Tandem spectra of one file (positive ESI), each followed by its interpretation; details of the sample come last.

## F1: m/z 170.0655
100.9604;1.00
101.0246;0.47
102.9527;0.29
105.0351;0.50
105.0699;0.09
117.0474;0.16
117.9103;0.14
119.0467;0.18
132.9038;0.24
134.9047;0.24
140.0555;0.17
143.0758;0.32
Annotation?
Losses from the precursor: CH2O to 140.0555. Observed at 39.6 min.

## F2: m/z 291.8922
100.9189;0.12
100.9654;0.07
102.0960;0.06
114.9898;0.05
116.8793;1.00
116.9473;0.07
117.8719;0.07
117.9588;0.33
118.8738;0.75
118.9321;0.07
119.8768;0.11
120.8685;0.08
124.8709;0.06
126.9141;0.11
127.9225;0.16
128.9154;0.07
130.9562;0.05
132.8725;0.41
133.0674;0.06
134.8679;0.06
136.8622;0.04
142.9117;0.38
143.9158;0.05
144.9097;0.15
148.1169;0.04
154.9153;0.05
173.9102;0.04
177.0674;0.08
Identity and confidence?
Likely inorganic or metal-containing ion. Confidence 0.65. Observed at 37.3 min.

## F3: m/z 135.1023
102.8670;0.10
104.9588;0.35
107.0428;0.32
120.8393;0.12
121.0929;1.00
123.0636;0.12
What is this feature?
Best ion formula, uncertain: C6H15O3+. Some main peaks are unassigned, so the spectrum may be mixed. Observed at 38.9 min.

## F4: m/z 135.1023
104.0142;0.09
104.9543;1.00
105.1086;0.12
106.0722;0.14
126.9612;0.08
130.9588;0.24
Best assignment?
Best ion formula, uncertain: C6H15O3+. Some main peaks are unassigned, so the spectrum may be mixed. Observed at 38.0 min.

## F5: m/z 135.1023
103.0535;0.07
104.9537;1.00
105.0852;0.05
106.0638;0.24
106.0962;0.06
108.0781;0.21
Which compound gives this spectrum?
Best ion formula, uncertain: C6H15O3+. A better scan would help confirm this. Some main peaks are unassigned, so the spectrum may be mixed. Observed at 41.0 min.

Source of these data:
Mass spectrometer: 6530 QTOF/MS
Sample metadata: run type: blank
Dataset: sildenafil citrate in vitro metabolism data at human, rat, mouse, monkey, dog microsome
